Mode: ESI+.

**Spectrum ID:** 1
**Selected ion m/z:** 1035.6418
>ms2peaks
184.073	999 C5H15NO4P+;
185.077	51;
518.325	570;
519.328	178;
540.305	45;
1035.643	104 C52H97N2O14P2+ (precursor)
Assignment: A weak lead: LPC 18:3, C26H48NO7P, [2M+H]+. Another ion of the same compound would help confirm this. Elutes at 383 s.

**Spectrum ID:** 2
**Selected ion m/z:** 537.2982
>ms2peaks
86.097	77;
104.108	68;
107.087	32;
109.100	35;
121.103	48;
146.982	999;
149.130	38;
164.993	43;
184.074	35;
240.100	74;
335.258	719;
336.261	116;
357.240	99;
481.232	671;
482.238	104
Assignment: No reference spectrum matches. No formula scored well. Small ions: 104.108 C5H14NO+, 86.097 C5H12N+. Elutes at 383 s.

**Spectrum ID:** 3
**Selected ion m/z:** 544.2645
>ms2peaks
110.021	41 C3H5NNaO2+;
120.965	177;
207.999	999 C3H8NNaO6P+;
337.272	505;
338.276	181;
359.265	41;
457.230	87;
473.195	69;
544.266	97 C24H44NNaO9P+ (precursor)
Assignment: Probably LPS 18:2, C24H44NO9P, as [M+Na]+. Elutes at 391 s.

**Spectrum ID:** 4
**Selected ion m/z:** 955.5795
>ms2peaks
104.104	45;
184.073	999 C5H15NO4P+;
185.077	83;
337.274	240;
483.249	92;
520.339	554;
521.346	167;
542.321	248;
543.330	64
Assignment: A weak lead: LPC 15:2, C23H44NO7P, [2M+H]+. Another ion of the same compound would help confirm this. Elutes at 400 s.

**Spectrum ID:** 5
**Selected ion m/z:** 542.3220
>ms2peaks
86.096	50 C5H12N+;
104.108	34;
146.982	999 C2H5NaO4P+;
164.992	43 C2H7NaO5P+;
240.100	46;
337.274	837 C21H37O3+;
338.277	195;
359.256	66;
483.248	773 C23H41NaO7P+ loss of C3H9N;
484.253	222;
542.322	335 C26H50NNaO7P+ (precursor)
Assignment: C26H50NNaO7P+; most likely C26H50NO7P as [M+Na]+. No structure assigned. Likely class: Glycerophospholipids. Elutes at 401 s.

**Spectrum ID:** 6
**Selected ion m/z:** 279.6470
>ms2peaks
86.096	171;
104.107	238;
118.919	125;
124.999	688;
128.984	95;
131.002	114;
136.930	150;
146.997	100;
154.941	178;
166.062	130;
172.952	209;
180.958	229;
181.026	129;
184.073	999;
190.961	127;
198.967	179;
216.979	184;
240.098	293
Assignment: Likely inorganic or metal-containing ion. This scan alone may not settle the call. Elutes at 401 s.

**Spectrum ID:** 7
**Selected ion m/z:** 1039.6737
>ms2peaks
184.073	999 C5H15NO4P+;
185.076	63;
520.340	630;
521.344	187;
522.347	36;
1039.673	156 C52H101N2O14P2+ (precursor)
Assignment: Ion formula probably C52H101N2O14P2+. Likely class: Glycerophospholipids. Elutes at 401 s.

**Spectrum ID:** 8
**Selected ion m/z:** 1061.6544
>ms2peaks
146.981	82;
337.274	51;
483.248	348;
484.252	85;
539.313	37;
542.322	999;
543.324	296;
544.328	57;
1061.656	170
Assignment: Ion formula probably C52H100N2NaO14P2+. Some main peaks are unassigned, so the spectrum may be mixed. Elutes at 401 s.

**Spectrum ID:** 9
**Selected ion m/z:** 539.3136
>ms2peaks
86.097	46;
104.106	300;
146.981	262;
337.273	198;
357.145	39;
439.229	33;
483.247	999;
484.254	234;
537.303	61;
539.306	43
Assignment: Ion formula probably C26H46N2NaO8+. What was isolated is the M+2 isotope of that ion. Elutes at 408 s.

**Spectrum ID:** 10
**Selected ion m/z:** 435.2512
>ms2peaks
67.997	43;
81.070	86 C6H9+;
95.086	118 C7H11+;
98.984	110 H4O4P+;
109.098	82;
121.102	88;
147.116	42 C11H15+;
155.009	72;
163.155	46;
245.230	69;
263.237	128 C18H31O+;
337.274	999 C21H37O3+ loss of H3PO4;
338.279	174
Assignment: A weak lead: LPA 18:2, C21H39O7P, [M+H]+. Elutes at 421 s.

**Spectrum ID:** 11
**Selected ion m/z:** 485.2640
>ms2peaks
95.085	61 C7H11+;
107.085	35;
109.101	51 C8H13+;
123.117	40 C9H15+;
133.100	31;
148.997	999 C2H7NaO4P+;
223.034	52 C5H13NaO6P+;
263.238	40;
337.274	750 C21H37O3+;
338.277	211;
339.281	32;
359.255	47 C21H36NaO3+;
377.266	35;
485.264	427 C23H43NaO7P+ (precursor)
Assignment: Tentatively CCCCCC=CCC=CCCCCCCCC(=O)OCC(O)COP(=O)(O)OCC or a related isomer (C23H43O7P, [M+Na]+). Likely class: Glycerophospholipids. Elutes at 441 s.
Possible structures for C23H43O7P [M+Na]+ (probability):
- CCCCCC=CCC=CCCCCCCCC(=O)OCC(O)COP(=O)(O)OCC (0.35)
- CCCCCC=CCC=CCCCCCCCC(=O)OCC(O)COP(=O)(OC)OC (in silico) (0.07)
- not listed (0.58)

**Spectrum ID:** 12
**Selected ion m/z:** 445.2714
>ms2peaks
98.985	452 H4O4P+;
155.011	999 C3H8O5P+;
156.013	35;
183.042	541 C5H12O5P+
Assignment: Ion formula probably C23H42O6P+. Another ion of the same compound would help confirm this. Elutes at 441 s.

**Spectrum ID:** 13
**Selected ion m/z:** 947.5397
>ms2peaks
148.997	208 C2H7NaO4P+;
337.274	113 C21H37O3+;
359.255	31;
485.264	999;
486.268	267;
487.274	46
Assignment: Ion formula probably C46H86NaO14P2+. Elutes at 442 s.

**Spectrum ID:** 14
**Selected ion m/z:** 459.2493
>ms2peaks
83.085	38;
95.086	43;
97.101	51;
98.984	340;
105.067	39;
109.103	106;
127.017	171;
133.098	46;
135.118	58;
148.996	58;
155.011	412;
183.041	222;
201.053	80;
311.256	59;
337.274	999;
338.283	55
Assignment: Ion formula probably C21H41NaO7P+. This scan alone may not settle the call. Elutes at 447 s.

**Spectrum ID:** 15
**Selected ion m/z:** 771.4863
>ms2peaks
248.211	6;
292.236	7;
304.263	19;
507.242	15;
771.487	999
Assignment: Ion formula probably C39H72NaO13+. Another ion of the same compound would help confirm this. Elutes at 450 s.

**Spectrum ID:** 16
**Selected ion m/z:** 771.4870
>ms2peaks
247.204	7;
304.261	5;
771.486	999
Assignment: Tentatively CCCCCCCCCc1ccc(OCCOCCOCCOCCOCCOCCOCCOCCOCCOCCOCCOCCO)cc1 or a related isomer (C39H72O13, [M+Na]+). Another ion of the same compound would help confirm this. Elutes at 452 s.

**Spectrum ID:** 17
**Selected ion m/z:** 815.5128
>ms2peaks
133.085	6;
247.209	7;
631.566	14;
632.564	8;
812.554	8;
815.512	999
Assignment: Composition C41H76NaO14+; not identified further. Another ion of the same compound would help confirm this. Elutes at 453 s.

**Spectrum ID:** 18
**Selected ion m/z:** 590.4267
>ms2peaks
89.060	340;
121.064	292 C8H9O+;
133.085	577;
147.081	169 C10H11O+;
163.111	122 C11H15O+;
165.092	191;
177.113	183;
209.118	121 C12H17O3+;
247.207	999;
248.206	112;
273.223	168;
291.232	699 C19H31O2+;
292.236	261;
447.262	213;
573.401	260 C31H57O9+ loss of NH3;
574.412	108;
587.548	147;
590.423	109 C31H60NO9+ (precursor)
Assignment: Composition C31H60NO9+; not identified further. Likely class: Benzene and substituted derivatives. Elutes at 458 s.

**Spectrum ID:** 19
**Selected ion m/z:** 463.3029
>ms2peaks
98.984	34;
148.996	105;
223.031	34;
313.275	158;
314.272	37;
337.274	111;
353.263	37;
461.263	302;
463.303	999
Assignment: Ion formula probably C27H43O6+. This scan alone may not settle the call. Elutes at 466 s.

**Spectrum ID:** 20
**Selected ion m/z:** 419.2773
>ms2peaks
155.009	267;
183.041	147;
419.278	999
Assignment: Composition C23H40NaO5+; not identified further. This scan alone may not settle the call. Elutes at 467 s.

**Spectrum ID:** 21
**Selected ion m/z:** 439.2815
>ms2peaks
98.984	158 H4O4P+;
127.014	234 C2H8O4P+;
155.011	548 C3H8O5P+;
183.041	345 C5H12O5P+;
201.051	59 C5H14O6P+;
313.275	999 C19H37O3+;
314.277	180;
315.281	49
Assignment: Tentatively CCCCCCCCCCCCCCCC(=O)OCC(O)COP(=O)(O)OCC or a related isomer (C21H43O7P, [M+H]+). Likely class: Glycerophospholipids. Elutes at 469 s.
Possible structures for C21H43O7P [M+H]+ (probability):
- CCCCCCCCCCCCCCCC(=O)OCC(O)COP(=O)(O)OCC (0.69)
- CCCCCCCCCCCCCCCC(=O)OCC(O)COP(=O)(OC)OC (0.07)
- not listed (0.24)

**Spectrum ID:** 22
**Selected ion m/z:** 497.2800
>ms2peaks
441.218	314 C24H35NaO4P+ loss of C4H8;
442.214	47;
443.224	45;
497.278	999 C28H43NaO4P+ (precursor)
Assignment: C28H43NaO4P+; most likely C28H43O4P as [M+Na]+. No structure assigned. Likely class: Organic phosphoric acids and derivatives. Another ion of the same compound would help confirm this. Elutes at 490 s.

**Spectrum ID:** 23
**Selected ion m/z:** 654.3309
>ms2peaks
337.027	101;
393.086	219 C15H23O8P2+;
394.089	61;
525.185	218;
526.180	40;
581.242	999 C29H43O8P2+ loss of C4H11N;
582.248	308;
583.260	54;
637.306	783 C33H51O8P2+ loss of NH3;
638.312	416 C33H52O8P2+•;
639.319	73
Assignment: Ion formula probably C33H54NO8P2+. This spectrum alone may not be enough to confirm it. Elutes at 524 s.
Possible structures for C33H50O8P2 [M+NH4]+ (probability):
- CC(C)(C)c1ccc(OP2(=O)OCC3(CO2)COP(=O)(Oc2ccc(C(C)(C)C)cc2C(C)(C)C)OC3)c(C(C)(C)C)c1 (0.30)
- not listed (0.70)

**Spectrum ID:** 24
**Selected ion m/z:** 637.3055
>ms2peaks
147.117	85 C11H15+;
239.048	49;
337.023	365;
338.026	49;
393.086	462 C15H23O8P2+;
394.090	75;
469.117	75 C21H27O8P2+;
525.179	345 C25H35O8P2+;
526.184	109;
581.242	999 C29H43O8P2+ loss of C4H8;
582.245	381;
583.248	55;
637.304	327 C33H51O8P2+ (precursor)
Assignment: Ion formula probably C33H51O8P2+. Elutes at 525 s.
Possible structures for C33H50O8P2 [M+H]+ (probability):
- CC(C)(C)c1ccc(OP2(=O)OCC3(CO2)COP(=O)(Oc2ccc(C(C)(C)C)cc2C(C)(C)C)OC3)c(C(C)(C)C)c1 (0.47)
- not listed (0.53)

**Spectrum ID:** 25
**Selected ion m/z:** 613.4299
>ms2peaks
148.996	33;
467.371	35 C26H52NaO5+;
468.374	36;
489.358	145 C30H49O5+;
490.356	39;
613.429	999 C32H62NaO9+ (precursor)
Assignment: C32H62NaO9+; most likely C32H62O9 as [M+Na]+. No structure assigned. Another ion of the same compound would help confirm this. Elutes at 553 s.

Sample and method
Source given for the study: food metagenome
Acquired on: maXis
Extract: ethanol
Method: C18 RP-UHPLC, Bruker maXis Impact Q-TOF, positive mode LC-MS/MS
Material: food and beverage
Data set: Global Foodomics dataset 3500
